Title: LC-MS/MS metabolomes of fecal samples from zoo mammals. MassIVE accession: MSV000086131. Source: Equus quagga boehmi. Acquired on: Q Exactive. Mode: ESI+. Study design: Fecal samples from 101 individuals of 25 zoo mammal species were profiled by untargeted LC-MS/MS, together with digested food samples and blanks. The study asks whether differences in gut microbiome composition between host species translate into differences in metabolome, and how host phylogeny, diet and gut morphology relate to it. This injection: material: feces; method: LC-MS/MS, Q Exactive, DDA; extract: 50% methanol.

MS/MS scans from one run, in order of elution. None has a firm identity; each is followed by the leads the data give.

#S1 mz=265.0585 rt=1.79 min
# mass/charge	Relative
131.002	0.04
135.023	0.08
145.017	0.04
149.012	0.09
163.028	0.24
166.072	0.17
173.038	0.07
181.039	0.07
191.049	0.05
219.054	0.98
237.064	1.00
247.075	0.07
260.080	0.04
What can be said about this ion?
Reads as metal adduct ion.

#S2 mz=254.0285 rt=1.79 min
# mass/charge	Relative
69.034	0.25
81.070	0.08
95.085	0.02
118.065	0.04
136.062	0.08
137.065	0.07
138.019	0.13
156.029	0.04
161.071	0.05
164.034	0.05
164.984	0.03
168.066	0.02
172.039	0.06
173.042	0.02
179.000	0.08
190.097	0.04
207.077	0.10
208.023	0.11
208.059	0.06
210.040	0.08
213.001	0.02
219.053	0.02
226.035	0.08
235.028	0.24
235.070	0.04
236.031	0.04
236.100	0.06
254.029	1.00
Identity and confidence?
Mass differences fit CO to 226.035, CO2 to 210.040, CH2O2 to 208.023. Small ions: 156.029 C6H6NO4+, 69.034 C4H5O+.

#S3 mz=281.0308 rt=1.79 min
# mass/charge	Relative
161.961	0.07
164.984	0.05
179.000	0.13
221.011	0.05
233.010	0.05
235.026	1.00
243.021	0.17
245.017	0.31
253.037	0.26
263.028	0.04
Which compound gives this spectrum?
Mass differences fit CO to 253.037, CH2O2 to 235.026.

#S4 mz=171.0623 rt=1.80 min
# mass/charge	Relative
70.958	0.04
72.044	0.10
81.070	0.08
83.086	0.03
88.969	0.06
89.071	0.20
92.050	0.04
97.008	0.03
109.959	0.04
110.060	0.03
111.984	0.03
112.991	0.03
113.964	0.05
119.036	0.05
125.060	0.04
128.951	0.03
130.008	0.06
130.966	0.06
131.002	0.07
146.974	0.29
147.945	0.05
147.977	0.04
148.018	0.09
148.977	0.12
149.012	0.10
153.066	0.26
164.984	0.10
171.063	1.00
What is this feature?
The ion is C6H12NaO4+. Another ion of the same compound would help confirm this.

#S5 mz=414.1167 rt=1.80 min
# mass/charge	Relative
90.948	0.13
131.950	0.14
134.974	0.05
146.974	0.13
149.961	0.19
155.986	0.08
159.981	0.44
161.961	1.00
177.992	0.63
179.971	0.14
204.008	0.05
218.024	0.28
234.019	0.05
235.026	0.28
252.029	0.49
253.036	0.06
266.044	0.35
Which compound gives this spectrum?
Probably not a sample metabolite as such: iron adduct ion, FeC14H30O10+.

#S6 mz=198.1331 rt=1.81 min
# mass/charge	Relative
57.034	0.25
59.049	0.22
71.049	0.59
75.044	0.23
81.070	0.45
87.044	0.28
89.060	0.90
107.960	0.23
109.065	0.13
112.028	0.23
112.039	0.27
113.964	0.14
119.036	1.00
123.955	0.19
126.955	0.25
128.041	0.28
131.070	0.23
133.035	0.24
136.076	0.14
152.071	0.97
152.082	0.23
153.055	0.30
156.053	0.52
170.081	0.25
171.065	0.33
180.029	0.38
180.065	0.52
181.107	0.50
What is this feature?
C7H20NO5+; most likely C7H16O5 as [M+NH4]+. No structure assigned.

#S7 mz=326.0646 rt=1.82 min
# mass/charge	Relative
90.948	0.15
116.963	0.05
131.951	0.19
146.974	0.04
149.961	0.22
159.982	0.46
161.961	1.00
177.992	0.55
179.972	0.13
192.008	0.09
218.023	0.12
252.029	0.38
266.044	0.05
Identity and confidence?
Probably not a sample metabolite as such: iron adduct ion, FeC10H22O8+.

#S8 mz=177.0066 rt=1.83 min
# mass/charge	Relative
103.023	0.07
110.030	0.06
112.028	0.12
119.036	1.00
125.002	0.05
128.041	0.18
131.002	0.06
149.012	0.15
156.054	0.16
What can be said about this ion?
Reads as metal adduct ion. This scan alone may not settle the call.

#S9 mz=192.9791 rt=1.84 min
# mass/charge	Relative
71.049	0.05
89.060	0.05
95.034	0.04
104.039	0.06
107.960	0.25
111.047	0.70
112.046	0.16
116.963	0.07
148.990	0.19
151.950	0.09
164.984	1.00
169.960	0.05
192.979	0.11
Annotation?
Reads as inorganic or metal-containing ion. This scan alone may not settle the call.

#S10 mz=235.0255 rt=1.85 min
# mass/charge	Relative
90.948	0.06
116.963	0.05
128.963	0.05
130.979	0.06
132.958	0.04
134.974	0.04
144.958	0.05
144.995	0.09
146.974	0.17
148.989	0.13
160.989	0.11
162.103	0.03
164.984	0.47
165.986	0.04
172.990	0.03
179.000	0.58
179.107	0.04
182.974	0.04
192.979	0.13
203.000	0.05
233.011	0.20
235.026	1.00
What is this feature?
Probably not a sample metabolite as such: iron adduct ion, FeC7H15O5+.

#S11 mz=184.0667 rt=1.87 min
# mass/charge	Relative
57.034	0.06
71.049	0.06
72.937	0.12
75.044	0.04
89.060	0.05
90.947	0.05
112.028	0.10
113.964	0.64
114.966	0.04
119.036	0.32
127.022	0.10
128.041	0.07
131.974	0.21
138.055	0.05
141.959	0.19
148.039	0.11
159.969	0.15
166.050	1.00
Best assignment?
Not annotated.

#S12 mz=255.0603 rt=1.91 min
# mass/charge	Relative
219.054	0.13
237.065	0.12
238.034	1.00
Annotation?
Ion formula probably C10H11N2O6+.
Assigned peaks: 238.034: C10H8NO6+ loss of NH3

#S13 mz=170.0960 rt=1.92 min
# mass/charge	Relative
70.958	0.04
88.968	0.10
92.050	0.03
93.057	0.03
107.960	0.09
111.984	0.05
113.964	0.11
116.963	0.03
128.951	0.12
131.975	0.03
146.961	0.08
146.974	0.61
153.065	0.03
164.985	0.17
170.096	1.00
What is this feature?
Ion formula probably C12H12N+.

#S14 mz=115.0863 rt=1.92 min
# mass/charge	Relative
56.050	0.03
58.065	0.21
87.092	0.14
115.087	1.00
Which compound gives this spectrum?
Tentatively 1,3-Dimethyl-2-imidazolidinone, CN1CCN(C)C1=O (C5H10N2O, [M+H]+).
Assigned peaks: 115.087: C5H11N2O+ (precursor); 87.092: C4H11N2+ loss of CO; 58.065: C3H8N+ loss of C2H3NO; 56.050: C3H6N+ loss of C2H5NO
Possible structures for C5H10N2O [M+H]+ (probability): 0.68 1,3-Dimethyl-2-imidazolidinone, CN1CCN(C)C1=O; 0.07 1-methylpiperazin-2-one, CN1CCNCC1=O; 0.25 none of these

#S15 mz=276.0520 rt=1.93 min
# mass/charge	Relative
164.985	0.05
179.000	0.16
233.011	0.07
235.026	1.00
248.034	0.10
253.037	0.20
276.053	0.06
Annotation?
Reads as metal adduct ion.

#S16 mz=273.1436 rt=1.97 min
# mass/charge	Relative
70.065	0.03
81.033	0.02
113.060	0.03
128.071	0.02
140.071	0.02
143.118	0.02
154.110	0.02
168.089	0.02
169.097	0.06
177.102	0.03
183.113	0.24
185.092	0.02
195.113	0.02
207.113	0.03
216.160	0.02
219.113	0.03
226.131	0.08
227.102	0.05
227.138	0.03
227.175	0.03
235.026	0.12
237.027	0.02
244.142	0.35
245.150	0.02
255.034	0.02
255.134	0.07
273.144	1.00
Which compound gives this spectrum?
C12H21N2O5+; most likely C12H20N2O5 as [M+H]+. No structure assigned.
Assigned peaks: 273.144: C12H21N2O5+ (precursor); 255.134: C12H19N2O4+ loss of H2O; 245.150: C11H21N2O4+ loss of CO; 227.102: C10H15N2O4+ loss of C2H6O; 226.131: C11H18N2O3+•; 219.113: C12H15N2O2+ loss of 3 H2O; 207.113: C11H15N2O2+ loss of CH6O3; 195.113: C10H15N2O2+ loss of C2H6O3; 185.092: C8H13N2O3+ loss of C4H8O2; 183.113: C9H15N2O2+ loss of C3H6O3; 177.102: C10H13N2O+ loss of C2H8O4; 169.097: C8H13N2O2+ loss of C4H8O3; 143.118: C7H15N2O+ loss of C5H6O4; 140.071: C7H10NO2+ loss of C5H11NO3; 128.071: C6H10NO2+ loss of C6H11NO3; 113.060: C6H9O2+ loss of C6H12N2O3; 81.033: C5H5O+ loss of C7H16N2O4; 70.065: C4H8N+

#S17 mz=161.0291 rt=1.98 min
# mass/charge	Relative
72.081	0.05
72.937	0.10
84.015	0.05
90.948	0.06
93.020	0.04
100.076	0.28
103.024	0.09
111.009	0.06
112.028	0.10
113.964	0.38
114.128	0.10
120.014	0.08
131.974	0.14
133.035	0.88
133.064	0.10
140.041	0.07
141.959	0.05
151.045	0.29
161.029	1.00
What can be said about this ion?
Mass differences fit CO to 133.035.

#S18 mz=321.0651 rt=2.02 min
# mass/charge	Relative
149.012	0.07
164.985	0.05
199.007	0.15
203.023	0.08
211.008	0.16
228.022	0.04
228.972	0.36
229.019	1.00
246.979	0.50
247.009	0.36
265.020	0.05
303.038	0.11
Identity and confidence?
Probably not a sample metabolite as such: iron adduct ion, FeC15H18N2ONa+. This scan alone may not settle the call.

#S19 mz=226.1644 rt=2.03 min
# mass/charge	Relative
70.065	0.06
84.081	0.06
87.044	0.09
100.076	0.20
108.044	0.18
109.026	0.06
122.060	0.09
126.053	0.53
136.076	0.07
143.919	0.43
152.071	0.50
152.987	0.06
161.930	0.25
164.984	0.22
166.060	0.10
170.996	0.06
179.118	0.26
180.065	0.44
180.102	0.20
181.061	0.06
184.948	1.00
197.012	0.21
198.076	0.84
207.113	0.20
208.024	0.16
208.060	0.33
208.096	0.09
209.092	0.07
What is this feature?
Small ions: 84.081 C5H10N+, 70.065 C4H8N+.
